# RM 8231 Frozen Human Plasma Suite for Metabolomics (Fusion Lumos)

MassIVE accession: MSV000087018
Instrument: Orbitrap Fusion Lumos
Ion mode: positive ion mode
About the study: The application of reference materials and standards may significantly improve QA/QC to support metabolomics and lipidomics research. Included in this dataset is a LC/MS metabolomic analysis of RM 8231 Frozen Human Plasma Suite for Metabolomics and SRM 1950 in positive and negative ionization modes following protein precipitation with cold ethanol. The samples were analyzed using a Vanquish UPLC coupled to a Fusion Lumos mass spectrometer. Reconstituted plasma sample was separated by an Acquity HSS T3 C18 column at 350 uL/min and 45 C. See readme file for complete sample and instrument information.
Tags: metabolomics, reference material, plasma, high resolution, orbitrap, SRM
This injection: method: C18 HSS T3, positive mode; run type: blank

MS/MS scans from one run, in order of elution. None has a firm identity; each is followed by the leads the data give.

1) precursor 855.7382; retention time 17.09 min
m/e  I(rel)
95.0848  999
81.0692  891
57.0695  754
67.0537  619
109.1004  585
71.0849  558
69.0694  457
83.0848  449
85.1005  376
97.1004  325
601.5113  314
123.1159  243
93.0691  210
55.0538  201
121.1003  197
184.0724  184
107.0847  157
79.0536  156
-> Fragments with one fitting formula: 123.1159 C9H15+, 121.1003 C9H13+, 109.1004 C8H13+, 107.0847 C8H11+, 97.1004 C7H13+, 95.0848 C7H11+, 93.0691 C7H9+, 85.1005 C6H13+, 83.0848 C6H11+, 81.0692 C6H9+, 79.0536 C6H7+, 71.0849 C5H11+, 69.0694 C5H9+, 67.0537 C5H7+, 57.0695 C4H9+, 55.0538 C4H7+.

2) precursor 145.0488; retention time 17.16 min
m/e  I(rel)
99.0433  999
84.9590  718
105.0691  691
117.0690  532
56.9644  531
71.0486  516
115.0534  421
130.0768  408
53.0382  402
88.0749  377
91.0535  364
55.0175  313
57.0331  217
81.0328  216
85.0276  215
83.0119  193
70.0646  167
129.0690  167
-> Mass differences fit CH2O2 to 99.0433, C2H4O2 to 85.0276, CH2O2 + H2O to 81.0328, C2H2O3 to 71.0486. Fragments with one fitting formula: 99.0433 C5H7O2+, 91.0535 C7H7+, 85.0276 C4H5O2+, 83.0119 C4H3O2+, 81.0328 C5H5O+, 71.0486 C4H7O+, 57.0331 C3H5O+, 55.0175 C3H3O+, 53.0382 C4H5+. Commonly read as 91.0535 (benzyl or tropylium), though other structures fit.

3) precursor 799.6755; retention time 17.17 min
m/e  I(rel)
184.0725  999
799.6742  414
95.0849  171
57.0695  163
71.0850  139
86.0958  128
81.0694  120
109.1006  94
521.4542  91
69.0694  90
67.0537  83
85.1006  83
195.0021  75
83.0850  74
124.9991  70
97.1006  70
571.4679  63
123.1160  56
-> Fragments with one fitting formula: 123.1160 C9H15+, 109.1006 C8H13+, 97.1006 C7H13+, 95.0849 C7H11+, 86.0958 C5H12N+, 85.1006 C6H13+, 83.0850 C6H11+, 81.0694 C6H9+, 71.0850 C5H11+, 69.0694 C5H9+, 67.0537 C5H7+, 57.0695 C4H9+.

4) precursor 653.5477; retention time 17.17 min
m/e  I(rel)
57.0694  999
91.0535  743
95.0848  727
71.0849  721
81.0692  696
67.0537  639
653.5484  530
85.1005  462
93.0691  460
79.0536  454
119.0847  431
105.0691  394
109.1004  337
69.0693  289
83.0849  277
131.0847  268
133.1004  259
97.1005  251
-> Likely formula C43H74O5 ([M+H-H2O]+, ion C43H73O4+). Likely class: Glycerolipids. (p = 0.88).
Peak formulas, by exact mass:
653.5484 C43H73O4+ (precursor)
133.1004 C10H13+
131.0847 C10H11+
119.0847 C9H11+
109.1004 C8H13+
105.0691 C8H9+
97.1005 C7H13+
95.0848 C7H11+
93.0691 C7H9+
91.0535 C7H7+
85.1005 C6H13+
83.0849 C6H11+
81.0692 C6H9+
79.0536 C6H7+
71.0849 C5H11+
69.0693 C5H9+
67.0537 C5H7+
57.0694 C4H9+

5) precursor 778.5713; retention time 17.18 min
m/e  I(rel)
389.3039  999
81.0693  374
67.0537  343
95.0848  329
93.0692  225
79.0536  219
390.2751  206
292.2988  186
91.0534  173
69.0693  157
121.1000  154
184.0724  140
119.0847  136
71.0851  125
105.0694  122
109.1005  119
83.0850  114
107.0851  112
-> Best ion formula, uncertain: C45H81NO7P+. (p = 0.86).
Peak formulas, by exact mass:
292.2988 C20H38N+
184.0724 C5H15NO4P+
121.1000 C9H13+
119.0847 C9H11+
109.1005 C8H13+
107.0851 C8H11+
105.0694 C8H9+
95.0848 C7H11+
93.0692 C7H9+
91.0534 C7H7+
83.0850 C6H11+
81.0693 C6H9+
79.0536 C6H7+
71.0851 C5H11+
69.0693 C5H9+
67.0537 C5H7+

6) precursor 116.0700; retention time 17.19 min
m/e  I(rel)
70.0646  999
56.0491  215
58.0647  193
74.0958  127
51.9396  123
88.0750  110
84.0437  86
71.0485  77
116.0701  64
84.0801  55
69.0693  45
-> Tentatively Proline, O=C(O)C1CCCN1 (C5H9NO2, [M+H]+). (p = 0.68).
Chance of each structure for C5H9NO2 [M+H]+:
0.68 Proline, O=C(O)C1CCCN1
0.32 other
Peak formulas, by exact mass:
116.0701 C5H10NO2+ (precursor)
88.0750 C4H10NO+ (CO lost)
84.0437 C4H6NO+ (CH4O lost)
71.0485 C4H7O+ (CH3NO lost)
70.0646 C4H8N+ (CH2O2 lost)
58.0647 C3H8N+ (C2H2O2 lost)
56.0491 C3H6N+ (C2H4O2 lost)

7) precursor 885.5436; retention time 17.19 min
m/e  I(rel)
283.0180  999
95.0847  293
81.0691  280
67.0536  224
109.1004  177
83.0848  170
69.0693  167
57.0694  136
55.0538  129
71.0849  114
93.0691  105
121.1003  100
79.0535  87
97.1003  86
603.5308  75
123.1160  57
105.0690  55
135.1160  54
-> The ion is C45H83NaO13P+. (p = 0.98).
Peak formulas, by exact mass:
603.5308 C39H71O4+
135.1160 C10H15+
123.1160 C9H15+
121.1003 C9H13+
109.1004 C8H13+
105.0690 C8H9+
97.1003 C7H13+
95.0847 C7H11+
93.0691 C7H9+
83.0848 C6H11+
81.0691 C6H9+
79.0535 C6H7+
71.0849 C5H11+
69.0693 C5H9+
67.0536 C5H7+
57.0694 C4H9+
55.0538 C4H7+

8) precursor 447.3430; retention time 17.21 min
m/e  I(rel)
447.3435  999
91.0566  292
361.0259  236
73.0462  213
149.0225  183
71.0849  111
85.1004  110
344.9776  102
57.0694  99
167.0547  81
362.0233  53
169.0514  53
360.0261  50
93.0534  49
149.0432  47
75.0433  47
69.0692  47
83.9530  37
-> The ion is C26H48NaO4+.

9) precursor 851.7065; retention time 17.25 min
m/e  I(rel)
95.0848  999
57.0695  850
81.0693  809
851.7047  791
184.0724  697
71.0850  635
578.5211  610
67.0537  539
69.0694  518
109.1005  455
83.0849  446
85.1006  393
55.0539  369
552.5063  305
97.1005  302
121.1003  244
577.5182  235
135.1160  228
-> Fragments with one fitting formula: 135.1160 C10H15+, 121.1003 C9H13+, 109.1005 C8H13+, 97.1005 C7H13+, 95.0848 C7H11+, 85.1006 C6H13+, 83.0849 C6H11+, 81.0693 C6H9+, 71.0850 C5H11+, 69.0694 C5H9+, 67.0537 C5H7+, 57.0695 C4H9+, 55.0539 C4H7+.

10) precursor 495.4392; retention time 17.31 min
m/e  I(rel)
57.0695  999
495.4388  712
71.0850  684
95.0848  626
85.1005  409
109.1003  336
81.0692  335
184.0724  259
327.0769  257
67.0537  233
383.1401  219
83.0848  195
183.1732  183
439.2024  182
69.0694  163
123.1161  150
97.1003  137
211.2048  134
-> Best ion formula, uncertain: C31H59O4+.
Peak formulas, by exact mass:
495.4388 C31H59O4+ (precursor)
211.2048 C14H27O+
183.1732 C12H23O+
123.1161 C9H15+
109.1003 C8H13+
97.1003 C7H13+
95.0848 C7H11+
85.1005 C6H13+
83.0848 C6H11+
81.0692 C6H9+
71.0850 C5H11+
69.0694 C5H9+
67.0537 C5H7+
57.0695 C4H9+

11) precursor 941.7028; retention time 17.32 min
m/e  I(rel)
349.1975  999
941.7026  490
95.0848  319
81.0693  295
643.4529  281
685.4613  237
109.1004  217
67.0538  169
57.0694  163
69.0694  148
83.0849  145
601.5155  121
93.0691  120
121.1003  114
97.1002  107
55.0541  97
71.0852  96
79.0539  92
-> Fragments with one fitting formula: 121.1003 C9H13+, 109.1004 C8H13+, 97.1002 C7H13+, 95.0848 C7H11+, 93.0691 C7H9+, 83.0849 C6H11+, 81.0693 C6H9+, 79.0539 C6H7+, 71.0852 C5H11+, 69.0694 C5H9+, 67.0538 C5H7+, 57.0694 C4H9+, 55.0541 C4H7+.

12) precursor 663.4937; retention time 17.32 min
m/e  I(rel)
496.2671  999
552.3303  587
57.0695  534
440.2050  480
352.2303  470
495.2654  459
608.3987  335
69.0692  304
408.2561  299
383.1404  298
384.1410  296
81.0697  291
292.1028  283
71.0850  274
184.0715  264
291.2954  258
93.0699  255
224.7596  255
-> Fragments with one fitting formula: 81.0697 C6H9+, 71.0850 C5H11+, 69.0692 C5H9+, 57.0695 C4H9+.

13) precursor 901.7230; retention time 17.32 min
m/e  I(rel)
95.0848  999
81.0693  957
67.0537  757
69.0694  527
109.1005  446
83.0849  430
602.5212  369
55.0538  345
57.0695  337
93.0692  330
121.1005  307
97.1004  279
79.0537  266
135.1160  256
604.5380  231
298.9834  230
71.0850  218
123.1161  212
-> Best ion formula, uncertain: C57H98NaO6+.
Peak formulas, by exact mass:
135.1160 C10H15+
123.1161 C9H15+
121.1005 C9H13+
109.1005 C8H13+
97.1004 C7H13+
95.0848 C7H11+
93.0692 C7H9+
83.0849 C6H11+
81.0693 C6H9+
79.0537 C6H7+
71.0850 C5H11+
69.0694 C5H9+
67.0537 C5H7+
57.0695 C4H9+
55.0538 C4H7+

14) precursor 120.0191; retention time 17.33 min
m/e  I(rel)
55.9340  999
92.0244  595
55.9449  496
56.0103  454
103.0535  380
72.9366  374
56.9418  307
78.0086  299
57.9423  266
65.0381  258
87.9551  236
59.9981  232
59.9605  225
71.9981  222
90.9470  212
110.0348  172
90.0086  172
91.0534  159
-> Mass differences fit CO to 92.0244, CH2O to 90.0086, C2H2O to 78.0086, C2H4O2 to 59.9981. Fragments with one fitting formula: 65.0381 C5H5+.

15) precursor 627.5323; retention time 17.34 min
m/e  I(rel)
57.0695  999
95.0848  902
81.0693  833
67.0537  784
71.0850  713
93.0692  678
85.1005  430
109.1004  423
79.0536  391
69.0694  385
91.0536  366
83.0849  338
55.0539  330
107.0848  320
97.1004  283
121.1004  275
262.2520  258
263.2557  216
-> Likely formula C41H72O5 ([M+H-H2O]+, ion C41H71O4+). (p = 0.85).
Peak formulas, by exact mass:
121.1004 C9H13+
109.1004 C8H13+
107.0848 C8H11+
97.1004 C7H13+
95.0848 C7H11+
93.0692 C7H9+
91.0536 C7H7+
85.1005 C6H13+
83.0849 C6H11+
81.0693 C6H9+
79.0536 C6H7+
71.0850 C5H11+
69.0694 C5H9+
67.0537 C5H7+
57.0695 C4H9+
55.0539 C4H7+

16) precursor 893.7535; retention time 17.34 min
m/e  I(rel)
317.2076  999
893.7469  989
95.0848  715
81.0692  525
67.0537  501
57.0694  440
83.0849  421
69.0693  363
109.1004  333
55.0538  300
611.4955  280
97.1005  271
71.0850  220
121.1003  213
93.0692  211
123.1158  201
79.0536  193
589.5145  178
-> Best ion formula, uncertain: C56H102NaO6+.
Peak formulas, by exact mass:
893.7469 C56H102NaO6+ (precursor)
611.4955 C38H68NaO4+
317.2076 C18H30NaO3+
123.1158 C9H15+
121.1003 C9H13+
109.1004 C8H13+
97.1005 C7H13+
95.0848 C7H11+
93.0692 C7H9+
83.0849 C6H11+
81.0692 C6H9+
79.0536 C6H7+
71.0850 C5H11+
69.0693 C5H9+
67.0537 C5H7+
57.0694 C4H9+
55.0538 C4H7+

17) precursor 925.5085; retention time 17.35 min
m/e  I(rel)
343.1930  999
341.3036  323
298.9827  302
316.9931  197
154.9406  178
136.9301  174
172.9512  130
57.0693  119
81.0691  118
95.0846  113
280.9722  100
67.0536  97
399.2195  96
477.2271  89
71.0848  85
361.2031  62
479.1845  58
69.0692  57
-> Fragments with one fitting formula: 95.0846 C7H11+, 81.0691 C6H9+, 71.0848 C5H11+, 69.0692 C5H9+, 67.0536 C5H7+, 57.0693 C4H9+.

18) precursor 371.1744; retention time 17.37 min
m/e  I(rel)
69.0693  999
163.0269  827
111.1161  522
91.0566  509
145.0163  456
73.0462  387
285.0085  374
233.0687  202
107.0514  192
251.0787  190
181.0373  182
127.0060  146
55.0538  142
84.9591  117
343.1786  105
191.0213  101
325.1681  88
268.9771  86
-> Candidate ion formulas, none certain: C16H27N4O4S+, score 0.10. Mass differences fit CO to 343.1786. Fragments with one fitting formula: 111.1161 C8H15+, 69.0693 C5H9+, 55.0538 C4H7+.

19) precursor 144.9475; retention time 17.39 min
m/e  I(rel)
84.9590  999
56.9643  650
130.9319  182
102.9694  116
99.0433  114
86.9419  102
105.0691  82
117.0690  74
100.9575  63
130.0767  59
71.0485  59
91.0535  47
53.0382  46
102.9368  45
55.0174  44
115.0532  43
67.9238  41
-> Unassigned.

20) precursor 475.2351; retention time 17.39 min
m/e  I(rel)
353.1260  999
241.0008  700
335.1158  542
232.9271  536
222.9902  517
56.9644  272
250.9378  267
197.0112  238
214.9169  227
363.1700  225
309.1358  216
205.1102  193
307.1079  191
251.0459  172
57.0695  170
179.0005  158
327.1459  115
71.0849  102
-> Fragments with one fitting formula: 71.0849 C5H11+, 57.0695 C4H9+.

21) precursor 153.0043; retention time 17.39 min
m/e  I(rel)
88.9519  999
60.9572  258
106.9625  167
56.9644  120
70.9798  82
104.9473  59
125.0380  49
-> Reads as inorganic or metal-containing ion. (p = 0.80)

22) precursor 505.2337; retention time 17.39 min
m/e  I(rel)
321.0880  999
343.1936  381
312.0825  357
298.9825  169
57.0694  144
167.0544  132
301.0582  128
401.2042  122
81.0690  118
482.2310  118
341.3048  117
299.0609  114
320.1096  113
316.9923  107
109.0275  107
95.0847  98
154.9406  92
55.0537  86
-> Fragments with one fitting formula: 109.0275 C6H5O2+, 95.0847 C7H11+, 81.0690 C6H9+, 57.0694 C4H9+, 55.0537 C4H7+.

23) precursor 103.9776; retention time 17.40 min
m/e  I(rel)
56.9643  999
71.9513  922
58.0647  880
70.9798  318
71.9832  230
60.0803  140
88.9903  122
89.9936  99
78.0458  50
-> Reads as inorganic or metal-containing ion. This scan alone may not settle the call. (p = 0.78)

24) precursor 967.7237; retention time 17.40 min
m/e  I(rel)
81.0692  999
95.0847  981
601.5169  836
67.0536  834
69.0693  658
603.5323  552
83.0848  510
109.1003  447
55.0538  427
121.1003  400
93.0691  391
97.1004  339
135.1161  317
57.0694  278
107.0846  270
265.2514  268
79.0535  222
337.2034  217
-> Fragments with one fitting formula: 135.1161 C10H15+, 121.1003 C9H13+, 109.1003 C8H13+, 107.0846 C8H11+, 97.1004 C7H13+, 95.0847 C7H11+, 93.0691 C7H9+, 83.0848 C6H11+, 81.0692 C6H9+, 79.0535 C6H7+, 69.0693 C5H9+, 67.0536 C5H7+, 57.0694 C4H9+, 55.0538 C4H7+.

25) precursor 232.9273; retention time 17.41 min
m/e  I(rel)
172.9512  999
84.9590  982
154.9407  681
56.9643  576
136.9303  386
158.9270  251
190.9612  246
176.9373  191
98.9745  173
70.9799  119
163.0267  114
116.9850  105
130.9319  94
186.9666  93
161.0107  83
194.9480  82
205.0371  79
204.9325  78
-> Reads as inorganic or metal-containing ion. (p = 0.80)
